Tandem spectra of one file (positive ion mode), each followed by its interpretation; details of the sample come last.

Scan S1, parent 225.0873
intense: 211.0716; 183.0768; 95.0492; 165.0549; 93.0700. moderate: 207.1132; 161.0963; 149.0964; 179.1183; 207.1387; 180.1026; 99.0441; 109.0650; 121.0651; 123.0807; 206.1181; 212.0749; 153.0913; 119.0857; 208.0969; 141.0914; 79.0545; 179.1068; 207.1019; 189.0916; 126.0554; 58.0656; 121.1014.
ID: Ion formula probably C10H13N2O4+. Estimated probability 0.67. Retention 134 s.
Annotated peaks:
58.0656 C3H8N+
79.0545 C6H7+
93.0700 C7H9+
95.0492 C6H7O+
99.0441 C5H7O2+
109.0650 C7H9O+
119.0857 C9H11+
121.0651 C8H9O+
121.1014 C9H13+
123.0807 C8H11O+
126.0554 C6H8NO2+ (C4H5NO2 lost)
141.0914 C8H13O2+ (C2N2O2 lost)
153.0913 C9H13O2+ (CN2O2 lost)
165.0549 C9H9O3+ (CH4N2O lost)
183.0768 C8H11N2O3+ (C2H2O lost)
211.0716 C9H11N2O4+ (CH2 lost)

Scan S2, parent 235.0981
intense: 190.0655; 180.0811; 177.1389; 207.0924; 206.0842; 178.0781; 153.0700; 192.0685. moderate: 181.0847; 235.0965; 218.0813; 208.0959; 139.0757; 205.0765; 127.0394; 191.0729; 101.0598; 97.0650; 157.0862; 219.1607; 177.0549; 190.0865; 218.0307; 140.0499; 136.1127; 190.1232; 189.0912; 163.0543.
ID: Likely formula C14H10N4 ([M+H]+, ion C14H11N4+). Retention 145 s.

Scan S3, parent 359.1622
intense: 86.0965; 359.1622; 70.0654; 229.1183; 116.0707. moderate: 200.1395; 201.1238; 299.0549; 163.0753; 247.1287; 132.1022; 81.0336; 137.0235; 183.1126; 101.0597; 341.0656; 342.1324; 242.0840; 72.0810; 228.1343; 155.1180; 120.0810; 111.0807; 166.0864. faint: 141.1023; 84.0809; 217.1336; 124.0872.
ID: Small ions: 155.1180 C8H15N2O+, 132.1022 C6H14NO2+, 120.0810 C8H10N+, 116.0707 C5H10NO2+, 111.0807 C7H11O+, 101.0597 C5H9O2+, 86.0965 C5H12N+, 81.0336 C5H5O+, 72.0810 C4H10N+, 70.0654 C4H8N+. Formula: undetermined. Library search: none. Retention 156 s.

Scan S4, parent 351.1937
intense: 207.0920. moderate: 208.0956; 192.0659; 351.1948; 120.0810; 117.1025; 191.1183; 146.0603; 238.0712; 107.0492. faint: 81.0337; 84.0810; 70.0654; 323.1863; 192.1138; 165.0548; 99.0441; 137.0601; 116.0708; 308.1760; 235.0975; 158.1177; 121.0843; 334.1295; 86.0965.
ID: Likely formula C19H22N6O ([M+H]+, ion C19H23N6O+). Estimated probability 0.78. Retention 165 s.
Candidates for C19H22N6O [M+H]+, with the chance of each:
0.17 CC(C)C(NCc1ccc(-c2ccccc2-c2nn[nH]n2)cc1)C(N)=O (in silico)
0.83 something else
Annotated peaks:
81.0337 C5H5O+
107.0492 C7H7O+
117.1025 C5H13N2O+
120.0810 C8H10N+
146.0603 C9H8NO+
191.1183 C11H15N2O+
207.0920 C14H11N2+
351.1948 C19H23N6O+ precursor

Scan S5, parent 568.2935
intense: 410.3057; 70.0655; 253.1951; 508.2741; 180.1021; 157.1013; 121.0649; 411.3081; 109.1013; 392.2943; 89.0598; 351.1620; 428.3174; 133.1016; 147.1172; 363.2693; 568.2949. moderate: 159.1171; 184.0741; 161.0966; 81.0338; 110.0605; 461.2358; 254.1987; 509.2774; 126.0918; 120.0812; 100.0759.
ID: Likely formula C29H45NO8S ([M+H]+, ion C29H46NO8S+). Estimated probability 0.75. Retention 207 s.
Annotated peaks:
70.0655 C4H8N+
81.0338 C5H5O+
100.0759 C5H10NO+
109.1013 C8H13+
110.0605 C6H8NO+
120.0812 C8H10N+
121.0649 C8H9O+
126.0918 C7H12NO+
133.1016 C10H13+
147.1172 C11H15+
157.1013 C12H13+
159.1171 C12H15+
161.0966 C11H13O+
180.1021 C10H14NO2+
184.0741 C9H12O4+•
253.1951 C19H25+
351.1620 C19H27O4S+
363.2693 C26H35O+
392.2943 C27H38NO+
410.3057 C27H40NO2+
428.3174 C27H42NO3+
461.2358 C26H37O5S+
508.2741 C27H42NO6S+ (C2H4O2 lost)
568.2949 C29H46NO8S+ precursor

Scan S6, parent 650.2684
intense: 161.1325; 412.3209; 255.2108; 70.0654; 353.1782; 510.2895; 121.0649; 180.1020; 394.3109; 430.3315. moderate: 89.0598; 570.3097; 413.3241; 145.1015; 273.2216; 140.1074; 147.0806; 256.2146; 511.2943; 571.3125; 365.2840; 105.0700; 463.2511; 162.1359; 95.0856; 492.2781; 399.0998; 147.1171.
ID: Small ions: 161.1325 C12H17+, 147.1171 C11H15+, 145.1015 C11H13+, 140.1074 C8H14NO+, 121.0649 C8H9O+, 105.0700 C8H9+, 95.0856 C7H11+, 89.0598 C4H9O2+, 70.0654 C4H8N+. Formula: undetermined. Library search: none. Retention 207 s.

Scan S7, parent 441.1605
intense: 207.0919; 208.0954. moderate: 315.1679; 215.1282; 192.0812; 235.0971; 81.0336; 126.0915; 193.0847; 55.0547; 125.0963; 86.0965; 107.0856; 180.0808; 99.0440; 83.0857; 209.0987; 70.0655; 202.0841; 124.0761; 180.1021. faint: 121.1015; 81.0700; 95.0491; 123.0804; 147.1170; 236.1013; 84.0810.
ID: Ion formula probably C22H25N4O4S+. Estimated probability 0.58. Retention 211 s.
Annotated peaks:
55.0547 C4H7+
70.0655 C4H8N+
81.0336 C5H5O+
81.0700 C6H9+
83.0857 C6H11+
84.0810 C5H10N+
86.0965 C5H12N+
95.0491 C6H7O+
99.0440 C5H7O2+
107.0856 C8H11+
121.1015 C9H13+
123.0804 C8H11O+
124.0761 C7H10NO+
125.0963 C8H13O+
126.0915 C7H12NO+
147.1170 C11H15+
180.1021 C10H14NO2+
215.1282 C11H19O4+
235.0971 C13H15O4+

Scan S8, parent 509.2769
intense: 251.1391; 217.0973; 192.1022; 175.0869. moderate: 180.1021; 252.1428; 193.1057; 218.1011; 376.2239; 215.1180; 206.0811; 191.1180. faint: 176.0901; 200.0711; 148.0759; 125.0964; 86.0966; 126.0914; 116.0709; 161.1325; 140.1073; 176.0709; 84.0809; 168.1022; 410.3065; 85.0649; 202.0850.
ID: Ion formula probably C28H37N4O5+. Estimated probability 0.59. Retention 212 s.
Annotated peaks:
175.0869 C10H11N2O+
180.1021 C10H14NO2+
191.1180 C11H15N2O+
192.1022 C11H14NO2+
206.0811 C11H12NO3+
215.1180 C13H15N2O+
217.0973 C12H13N2O2+
251.1391 C13H19N2O3+
376.2239 C20H30N3O4+

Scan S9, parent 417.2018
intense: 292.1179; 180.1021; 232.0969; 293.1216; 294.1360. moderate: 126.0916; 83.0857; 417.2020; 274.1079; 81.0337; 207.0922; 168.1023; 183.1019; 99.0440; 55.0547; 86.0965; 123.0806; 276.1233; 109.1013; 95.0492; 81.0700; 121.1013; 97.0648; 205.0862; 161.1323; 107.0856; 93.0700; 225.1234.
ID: Ranked ion formulas (unconfirmed): C22H29N2O6+ 0.61. Top candidate: [M+H]+ of C22H28N2O6. Assuming C22H29N2O6+: fragment formulas: 292.1179 C15H18NO5+, 276.1233 C15H18NO4+, 274.1079 C15H16NO4+, 232.0969 C13H14NO3+, 225.1234 C11H17N2O3+, 207.0922 C14H11N2+, 205.0862 C12H13O3+, 183.1019 C10H15O3+, 180.1021 C10H14NO2+, 168.1023 C9H14NO2+, 161.1323 C12H17+, 126.0916 C7H12NO+, 123.0806 C8H11O+, 121.1013 C9H13+, 109.1013 C8H13+, 107.0856 C8H11+, 99.0440 C5H7O2+, 97.0648 C6H9O+, 95.0492 C6H7O+, 93.0700 C7H9+, 86.0965 C5H12N+, 83.0857 C6H11+, 81.0700 C6H9+, 81.0337 C5H5O+, 55.0547 C4H7+. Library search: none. Retention 214 s.

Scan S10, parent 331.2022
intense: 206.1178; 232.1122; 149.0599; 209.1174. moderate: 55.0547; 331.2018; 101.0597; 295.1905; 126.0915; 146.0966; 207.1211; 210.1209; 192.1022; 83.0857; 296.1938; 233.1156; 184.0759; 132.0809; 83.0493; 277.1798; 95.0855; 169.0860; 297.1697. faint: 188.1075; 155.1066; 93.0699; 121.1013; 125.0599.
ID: Small ions: 146.0966 C10H12N+, 132.0809 C9H10N+, 126.0915 C7H12NO+, 101.0597 C5H9O2+, 95.0855 C7H11+, 83.0857 C6H11+, 83.0493 C5H7O+, 55.0547 C4H7+. Ranked ion formulas (unconfirmed): C19H27N2O3+ 0.35. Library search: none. Retention 216 s.

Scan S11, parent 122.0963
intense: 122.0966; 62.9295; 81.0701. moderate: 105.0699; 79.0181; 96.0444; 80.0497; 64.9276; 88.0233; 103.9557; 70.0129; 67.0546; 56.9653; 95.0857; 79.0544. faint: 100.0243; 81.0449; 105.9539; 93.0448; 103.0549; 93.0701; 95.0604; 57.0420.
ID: Ion formula probably C8H12N+. May be an in-source fragment. Retention 221 s.

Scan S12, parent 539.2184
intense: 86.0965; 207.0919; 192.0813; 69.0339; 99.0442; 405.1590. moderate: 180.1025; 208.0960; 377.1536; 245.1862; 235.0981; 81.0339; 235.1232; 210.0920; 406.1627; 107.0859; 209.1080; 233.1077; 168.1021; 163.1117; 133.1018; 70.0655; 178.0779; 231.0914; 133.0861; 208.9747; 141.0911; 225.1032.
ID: Small ions: 163.1117 C11H15O+, 141.0911 C8H13O2+, 133.1018 C10H13+, 133.0861 C6H13O3+, 107.0859 C8H11+, 99.0442 C5H7O2+, 86.0965 C5H12N+, 81.0339 C5H5O+, 70.0655 C4H8N+, 69.0339 C4H5O+. Ranked ion formulas (unconfirmed): C20H35N4O13+ 0.08. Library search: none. Retention 222 s.

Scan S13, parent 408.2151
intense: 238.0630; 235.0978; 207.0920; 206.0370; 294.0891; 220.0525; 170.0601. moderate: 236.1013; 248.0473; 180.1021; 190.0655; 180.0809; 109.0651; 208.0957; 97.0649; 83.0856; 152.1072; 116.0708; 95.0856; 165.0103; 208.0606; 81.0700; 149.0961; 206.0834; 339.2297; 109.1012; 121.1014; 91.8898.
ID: Likely formula C21H22N6O2 ([M+NH4]+, ion C21H26N7O2+). Estimated probability 0.94. Retention 226 s.
Annotated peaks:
81.0700 C6H9+
83.0856 C6H11+
95.0856 C7H11+
97.0649 C6H9O+
109.0651 C7H9O+
109.1012 C8H13+
116.0708 C5H10NO2+
121.1014 C9H13+
149.0961 C10H13O+
152.1072 C9H14NO+
170.0601 C11H8NO+
180.0809 C13H10N+
180.1021 C10H14NO2+
190.0655 C14H8N+
207.0920 C14H11N2+
220.0525 C15H8O2+•
235.0978 C14H11N4+

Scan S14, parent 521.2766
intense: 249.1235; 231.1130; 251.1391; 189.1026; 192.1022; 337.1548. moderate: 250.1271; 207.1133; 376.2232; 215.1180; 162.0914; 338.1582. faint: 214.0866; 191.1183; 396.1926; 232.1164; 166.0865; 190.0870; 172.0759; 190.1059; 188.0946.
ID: Ranked ion formulas (unconfirmed): C29H37N4O5+ 0.13. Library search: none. Retention 230 s.

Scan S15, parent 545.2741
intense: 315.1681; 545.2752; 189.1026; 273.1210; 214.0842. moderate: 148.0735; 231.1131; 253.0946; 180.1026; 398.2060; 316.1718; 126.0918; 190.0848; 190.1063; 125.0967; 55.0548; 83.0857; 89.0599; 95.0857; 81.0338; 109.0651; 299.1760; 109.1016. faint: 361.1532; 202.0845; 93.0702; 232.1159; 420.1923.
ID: Small ions: 126.0918 C7H12NO+, 125.0967 C8H13O+, 109.1016 C8H13+, 109.0651 C7H9O+, 95.0857 C7H11+, 89.0599 C4H9O2+, 83.0857 C6H11+, 81.0338 C5H5O+, 55.0548 C4H7+. Formula: undetermined. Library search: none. Retention 232 s.

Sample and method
Species: Homo sapiens
MS platform: Q Exactive
Study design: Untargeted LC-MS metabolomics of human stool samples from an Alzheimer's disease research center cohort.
Material: stool
Dataset: U19 Stanford ADRC Samples
Keywords: metabolomics, stool samples
